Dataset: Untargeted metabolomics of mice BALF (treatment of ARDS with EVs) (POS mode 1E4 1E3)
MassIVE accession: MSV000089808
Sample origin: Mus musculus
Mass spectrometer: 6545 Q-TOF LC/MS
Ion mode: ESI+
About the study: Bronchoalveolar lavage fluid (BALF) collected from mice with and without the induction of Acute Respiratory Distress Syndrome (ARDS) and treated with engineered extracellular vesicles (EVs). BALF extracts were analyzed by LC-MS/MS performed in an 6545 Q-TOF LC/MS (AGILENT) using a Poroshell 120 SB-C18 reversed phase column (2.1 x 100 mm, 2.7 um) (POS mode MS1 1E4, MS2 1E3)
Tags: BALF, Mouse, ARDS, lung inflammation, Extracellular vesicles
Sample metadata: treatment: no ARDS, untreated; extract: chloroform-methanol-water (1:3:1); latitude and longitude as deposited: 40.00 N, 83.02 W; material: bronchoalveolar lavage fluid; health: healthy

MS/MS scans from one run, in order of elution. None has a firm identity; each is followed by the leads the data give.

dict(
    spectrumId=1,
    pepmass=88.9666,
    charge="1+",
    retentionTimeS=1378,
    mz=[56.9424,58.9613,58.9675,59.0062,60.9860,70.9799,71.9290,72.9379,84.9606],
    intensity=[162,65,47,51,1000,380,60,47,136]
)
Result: Likely inorganic or metal-containing ion.

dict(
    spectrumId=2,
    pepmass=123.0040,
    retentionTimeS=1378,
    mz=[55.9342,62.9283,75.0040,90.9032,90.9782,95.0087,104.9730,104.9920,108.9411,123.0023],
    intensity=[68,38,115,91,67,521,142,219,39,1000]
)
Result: Likely inorganic or metal-containing ion. A better scan would help confirm this.

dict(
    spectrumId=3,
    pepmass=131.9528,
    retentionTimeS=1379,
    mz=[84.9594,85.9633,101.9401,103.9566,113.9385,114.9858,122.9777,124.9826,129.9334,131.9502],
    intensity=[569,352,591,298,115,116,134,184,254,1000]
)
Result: Likely inorganic or metal-containing ion.

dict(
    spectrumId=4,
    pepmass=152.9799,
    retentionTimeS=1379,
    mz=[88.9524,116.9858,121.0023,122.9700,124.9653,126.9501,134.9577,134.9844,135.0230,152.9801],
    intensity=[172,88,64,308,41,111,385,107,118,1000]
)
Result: Likely inorganic or metal-containing ion.

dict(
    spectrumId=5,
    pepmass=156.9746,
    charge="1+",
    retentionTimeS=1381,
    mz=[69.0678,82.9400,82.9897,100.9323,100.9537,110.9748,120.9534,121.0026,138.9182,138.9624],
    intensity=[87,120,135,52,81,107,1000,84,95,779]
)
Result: Likely inorganic or metal-containing ion.

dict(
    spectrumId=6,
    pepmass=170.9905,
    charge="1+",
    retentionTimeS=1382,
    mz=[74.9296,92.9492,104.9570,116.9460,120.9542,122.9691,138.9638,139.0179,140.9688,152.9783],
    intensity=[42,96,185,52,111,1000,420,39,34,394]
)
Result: Likely inorganic or metal-containing ion.

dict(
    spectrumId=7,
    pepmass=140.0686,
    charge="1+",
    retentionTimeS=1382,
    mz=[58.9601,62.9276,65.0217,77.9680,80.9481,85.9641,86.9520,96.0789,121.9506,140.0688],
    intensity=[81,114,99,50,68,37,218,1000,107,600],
    annotation=["","","","","","","","C4H11NNa+ (CO2 lost)","","precursor"]
)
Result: Ion formula probably C5H11NNaO2+. A better scan would help confirm this.
Candidates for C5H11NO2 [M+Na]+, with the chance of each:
  VALINE, CC(C)C(N)C(=O)O (0.11)
  other (0.89)

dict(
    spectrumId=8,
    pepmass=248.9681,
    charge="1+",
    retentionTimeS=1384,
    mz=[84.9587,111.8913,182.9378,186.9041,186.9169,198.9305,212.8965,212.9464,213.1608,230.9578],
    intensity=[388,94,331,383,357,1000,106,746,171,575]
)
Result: Likely inorganic or metal-containing ion.

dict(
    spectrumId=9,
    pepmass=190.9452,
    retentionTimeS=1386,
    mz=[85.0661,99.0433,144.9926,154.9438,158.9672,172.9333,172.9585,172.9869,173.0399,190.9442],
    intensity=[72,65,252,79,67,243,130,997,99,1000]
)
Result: Likely inorganic or metal-containing ion.

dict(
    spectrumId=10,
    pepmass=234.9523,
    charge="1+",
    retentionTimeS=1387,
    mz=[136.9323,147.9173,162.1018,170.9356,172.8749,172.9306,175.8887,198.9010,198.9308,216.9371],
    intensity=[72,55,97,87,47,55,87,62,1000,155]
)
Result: Likely inorganic or metal-containing ion. A better scan would help confirm this.

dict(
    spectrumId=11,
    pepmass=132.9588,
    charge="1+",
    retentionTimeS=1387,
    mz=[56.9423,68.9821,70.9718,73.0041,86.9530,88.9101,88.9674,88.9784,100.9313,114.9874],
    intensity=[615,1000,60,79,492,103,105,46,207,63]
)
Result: Likely inorganic or metal-containing ion.

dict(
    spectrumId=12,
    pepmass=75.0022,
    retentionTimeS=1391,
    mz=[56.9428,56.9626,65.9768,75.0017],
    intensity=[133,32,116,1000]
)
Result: Likely inorganic or metal-containing ion. A better scan would help confirm this.

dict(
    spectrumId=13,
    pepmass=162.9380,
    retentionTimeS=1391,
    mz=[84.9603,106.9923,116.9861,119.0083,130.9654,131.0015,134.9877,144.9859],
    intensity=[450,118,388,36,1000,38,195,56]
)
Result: Likely inorganic or metal-containing ion.

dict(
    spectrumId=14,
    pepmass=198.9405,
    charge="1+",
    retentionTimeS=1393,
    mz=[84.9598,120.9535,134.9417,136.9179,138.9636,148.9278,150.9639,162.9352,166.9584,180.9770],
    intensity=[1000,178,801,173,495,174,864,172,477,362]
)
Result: Likely inorganic or metal-containing ion.

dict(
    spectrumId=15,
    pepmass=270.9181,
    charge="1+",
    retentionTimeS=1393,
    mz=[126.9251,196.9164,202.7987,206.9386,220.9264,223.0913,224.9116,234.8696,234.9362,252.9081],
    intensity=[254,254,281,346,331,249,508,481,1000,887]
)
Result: Likely inorganic or metal-containing ion. A better scan would help confirm this.

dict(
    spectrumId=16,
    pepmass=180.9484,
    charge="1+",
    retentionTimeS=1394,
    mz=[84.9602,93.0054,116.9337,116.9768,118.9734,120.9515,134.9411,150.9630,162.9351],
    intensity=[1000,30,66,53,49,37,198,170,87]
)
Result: Likely inorganic or metal-containing ion.

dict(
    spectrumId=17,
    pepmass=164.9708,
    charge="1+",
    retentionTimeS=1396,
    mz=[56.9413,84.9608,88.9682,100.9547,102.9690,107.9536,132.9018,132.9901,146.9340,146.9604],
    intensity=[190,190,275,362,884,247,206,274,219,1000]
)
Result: Likely inorganic or metal-containing ion.

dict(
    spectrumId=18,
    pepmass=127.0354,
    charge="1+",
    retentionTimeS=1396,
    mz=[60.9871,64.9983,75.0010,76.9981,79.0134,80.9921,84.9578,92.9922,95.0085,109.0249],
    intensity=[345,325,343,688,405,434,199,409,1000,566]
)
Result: Likely magnesium adduct ion: MgC3H7N2O2+.

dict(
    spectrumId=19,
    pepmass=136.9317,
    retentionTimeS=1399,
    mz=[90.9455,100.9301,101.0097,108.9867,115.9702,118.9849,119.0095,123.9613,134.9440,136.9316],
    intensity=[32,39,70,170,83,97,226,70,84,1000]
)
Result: Likely inorganic or metal-containing ion. A better scan would help confirm this.

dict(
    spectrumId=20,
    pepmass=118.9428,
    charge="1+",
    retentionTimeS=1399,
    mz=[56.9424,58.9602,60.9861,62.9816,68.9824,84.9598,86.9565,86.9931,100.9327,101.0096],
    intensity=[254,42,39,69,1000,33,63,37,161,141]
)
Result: Likely inorganic or metal-containing ion.

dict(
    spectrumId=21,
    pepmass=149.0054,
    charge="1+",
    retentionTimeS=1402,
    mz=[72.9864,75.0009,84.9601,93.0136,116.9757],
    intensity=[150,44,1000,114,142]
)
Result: Likely inorganic or metal-containing ion.

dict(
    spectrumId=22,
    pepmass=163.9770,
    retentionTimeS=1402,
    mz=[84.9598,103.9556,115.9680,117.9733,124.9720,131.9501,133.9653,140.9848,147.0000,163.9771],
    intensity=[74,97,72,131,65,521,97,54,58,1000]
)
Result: Likely inorganic or metal-containing ion. A better scan would help confirm this.

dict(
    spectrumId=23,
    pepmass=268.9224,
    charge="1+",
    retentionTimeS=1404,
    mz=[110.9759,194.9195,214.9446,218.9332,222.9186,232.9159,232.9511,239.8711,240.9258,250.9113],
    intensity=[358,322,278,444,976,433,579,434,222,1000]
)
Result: Losses from the precursor: H2O to 250.9113, CO to 240.9258.

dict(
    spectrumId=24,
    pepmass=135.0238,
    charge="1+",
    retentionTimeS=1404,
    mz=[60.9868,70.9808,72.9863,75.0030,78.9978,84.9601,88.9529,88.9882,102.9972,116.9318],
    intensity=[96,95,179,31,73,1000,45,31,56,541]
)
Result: Likely inorganic or metal-containing ion.

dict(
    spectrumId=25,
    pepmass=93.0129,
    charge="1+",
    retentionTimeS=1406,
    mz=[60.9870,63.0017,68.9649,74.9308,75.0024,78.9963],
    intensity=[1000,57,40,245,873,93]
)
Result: Ion formula probably CH5N2OS+. This ion alone may not settle the call.

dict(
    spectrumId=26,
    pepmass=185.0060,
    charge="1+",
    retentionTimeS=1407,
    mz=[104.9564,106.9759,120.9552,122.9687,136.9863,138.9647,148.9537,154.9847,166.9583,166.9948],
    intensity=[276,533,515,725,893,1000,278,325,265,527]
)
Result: Likely inorganic or metal-containing ion.

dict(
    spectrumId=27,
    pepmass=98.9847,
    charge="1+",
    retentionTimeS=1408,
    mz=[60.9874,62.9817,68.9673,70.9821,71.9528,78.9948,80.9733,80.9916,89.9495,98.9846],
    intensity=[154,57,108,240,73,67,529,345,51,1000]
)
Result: Likely inorganic or metal-containing ion.

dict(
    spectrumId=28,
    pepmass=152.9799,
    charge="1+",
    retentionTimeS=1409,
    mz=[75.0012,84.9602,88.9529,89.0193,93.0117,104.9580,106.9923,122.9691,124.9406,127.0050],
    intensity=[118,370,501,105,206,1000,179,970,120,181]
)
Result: Likely inorganic or metal-containing ion.

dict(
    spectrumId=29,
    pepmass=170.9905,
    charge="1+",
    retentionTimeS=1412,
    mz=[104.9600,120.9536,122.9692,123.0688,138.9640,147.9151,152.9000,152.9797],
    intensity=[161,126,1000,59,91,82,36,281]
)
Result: Likely inorganic or metal-containing ion.

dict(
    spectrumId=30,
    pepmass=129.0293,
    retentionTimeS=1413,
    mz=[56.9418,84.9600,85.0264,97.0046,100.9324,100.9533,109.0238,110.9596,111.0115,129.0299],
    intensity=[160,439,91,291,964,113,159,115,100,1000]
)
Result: Likely inorganic or metal-containing ion.

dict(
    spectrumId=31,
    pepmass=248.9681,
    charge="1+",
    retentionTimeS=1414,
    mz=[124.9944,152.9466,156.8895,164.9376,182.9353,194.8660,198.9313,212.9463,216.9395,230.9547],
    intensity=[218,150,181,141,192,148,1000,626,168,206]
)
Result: Likely inorganic or metal-containing ion.

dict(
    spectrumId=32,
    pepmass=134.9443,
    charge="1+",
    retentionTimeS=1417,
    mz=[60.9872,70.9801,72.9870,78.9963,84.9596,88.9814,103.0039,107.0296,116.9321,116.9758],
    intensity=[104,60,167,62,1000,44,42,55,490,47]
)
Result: Likely inorganic or metal-containing ion.

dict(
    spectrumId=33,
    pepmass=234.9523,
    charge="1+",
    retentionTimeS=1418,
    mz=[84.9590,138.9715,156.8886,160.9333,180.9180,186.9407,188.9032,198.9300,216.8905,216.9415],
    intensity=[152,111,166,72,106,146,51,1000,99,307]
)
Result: Losses from the precursor: H2O to 216.9415, 2 H2O to 198.9300.

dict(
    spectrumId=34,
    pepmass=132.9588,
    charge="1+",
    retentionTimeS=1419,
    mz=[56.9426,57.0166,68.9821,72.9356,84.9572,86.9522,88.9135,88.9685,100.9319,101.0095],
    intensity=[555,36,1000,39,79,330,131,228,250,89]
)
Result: Likely inorganic or metal-containing ion.
